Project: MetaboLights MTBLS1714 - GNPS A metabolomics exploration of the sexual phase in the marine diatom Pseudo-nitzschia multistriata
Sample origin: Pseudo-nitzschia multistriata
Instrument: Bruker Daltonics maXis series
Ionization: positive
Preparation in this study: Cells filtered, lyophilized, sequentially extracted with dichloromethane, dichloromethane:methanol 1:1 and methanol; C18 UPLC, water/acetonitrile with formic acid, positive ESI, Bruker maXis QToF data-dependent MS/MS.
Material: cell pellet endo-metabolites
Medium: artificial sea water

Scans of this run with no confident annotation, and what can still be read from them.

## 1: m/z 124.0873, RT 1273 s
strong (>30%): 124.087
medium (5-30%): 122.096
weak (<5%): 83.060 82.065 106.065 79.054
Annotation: Best ion formula, uncertain: C6H10N3+.

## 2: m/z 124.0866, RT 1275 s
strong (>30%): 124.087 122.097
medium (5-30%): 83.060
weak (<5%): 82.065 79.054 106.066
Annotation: Ion C6H10N3+, likely [M+H]+ of C6H9N3; structure open.

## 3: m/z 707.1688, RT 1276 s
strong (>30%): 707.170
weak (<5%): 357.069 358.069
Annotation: Likely siloxane background ion. A better scan would help confirm this.

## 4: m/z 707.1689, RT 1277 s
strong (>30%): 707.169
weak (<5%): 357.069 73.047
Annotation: Likely siloxane background ion.

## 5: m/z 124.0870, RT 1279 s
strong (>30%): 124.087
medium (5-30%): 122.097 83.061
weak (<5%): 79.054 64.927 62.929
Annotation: Best ion formula, uncertain: C6H10N3+.

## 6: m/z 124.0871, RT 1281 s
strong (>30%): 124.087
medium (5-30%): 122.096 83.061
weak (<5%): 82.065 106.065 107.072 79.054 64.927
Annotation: Best ion formula, uncertain: C6H10N3+.

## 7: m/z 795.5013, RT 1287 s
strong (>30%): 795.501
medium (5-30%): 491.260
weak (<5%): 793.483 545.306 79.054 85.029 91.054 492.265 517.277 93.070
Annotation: Small ions: 93.070 C7H9+, 91.054 C7H7+, 85.029 C4H5O2+, 79.054 C6H7+. Commonly read as 91.054 (benzyl or tropylium), though other structures fit.

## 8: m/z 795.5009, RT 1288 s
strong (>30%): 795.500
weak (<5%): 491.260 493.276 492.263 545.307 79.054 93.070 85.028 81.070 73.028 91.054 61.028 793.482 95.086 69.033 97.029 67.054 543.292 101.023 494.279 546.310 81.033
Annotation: Small ions: 101.023 C4H5O3+, 97.029 C5H5O2+, 95.086 C7H11+, 93.070 C7H9+, 91.054 C7H7+, 85.028 C4H5O2+, 81.070 C6H9+, 81.033 C5H5O+, 79.054 C6H7+, 73.028 C3H5O2+, 67.054 C5H7+, 61.028 C2H5O2+. Commonly read as 91.054 (benzyl or tropylium), though other structures fit.

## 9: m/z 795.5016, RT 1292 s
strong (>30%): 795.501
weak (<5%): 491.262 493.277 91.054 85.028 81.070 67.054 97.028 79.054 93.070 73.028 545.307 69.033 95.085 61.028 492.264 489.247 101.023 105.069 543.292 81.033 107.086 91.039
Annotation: Small ions: 107.086 C8H11+, 105.069 C8H9+, 101.023 C4H5O3+, 95.085 C7H11+, 93.070 C7H9+, 91.054 C7H7+, 91.039 C3H7O3+, 85.028 C4H5O2+, 81.070 C6H9+, 79.054 C6H7+, 73.028 C3H5O2+, 69.033 C4H5O+, 67.054 C5H7+, 61.028 C2H5O2+. Commonly read as 91.054 (benzyl or tropylium), though other structures fit.

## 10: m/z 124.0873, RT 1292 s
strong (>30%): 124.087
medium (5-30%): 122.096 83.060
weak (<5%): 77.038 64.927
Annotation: Best ion formula, uncertain: C6H10N3+.

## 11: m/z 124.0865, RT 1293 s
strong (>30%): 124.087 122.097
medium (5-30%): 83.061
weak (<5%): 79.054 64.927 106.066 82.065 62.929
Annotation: Ion formula C6H10N3+; adduct and structure open. A better scan would help confirm this.

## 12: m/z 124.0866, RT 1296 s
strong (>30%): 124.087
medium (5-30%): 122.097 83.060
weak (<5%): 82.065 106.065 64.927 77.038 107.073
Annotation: Best ion formula, uncertain: C6H10N3+.

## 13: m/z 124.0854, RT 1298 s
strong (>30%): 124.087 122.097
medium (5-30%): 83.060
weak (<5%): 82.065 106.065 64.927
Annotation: Ion C6H10N3+, likely [M+H]+ of C6H9N3; structure open.

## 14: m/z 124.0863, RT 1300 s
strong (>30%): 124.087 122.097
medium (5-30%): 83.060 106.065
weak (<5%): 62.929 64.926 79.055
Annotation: Small ions: 83.060 C4H7N2+, 79.055 C6H7+.

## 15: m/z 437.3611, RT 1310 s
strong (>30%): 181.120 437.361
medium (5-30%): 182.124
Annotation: Ion C25H50NaO4+, likely [M+Na]+ of C25H50O4; structure open.
Annotated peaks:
- m/z 437.361 C25H50NaO4+ precursor
- m/z 181.120 C9H18NaO2+

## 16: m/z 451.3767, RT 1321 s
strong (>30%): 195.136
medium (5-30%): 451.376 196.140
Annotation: Best ion formula, uncertain: C26H52NaO4+.
Annotated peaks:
- m/z 451.376 C26H52NaO4+ precursor
- m/z 195.136 C10H20NaO2+
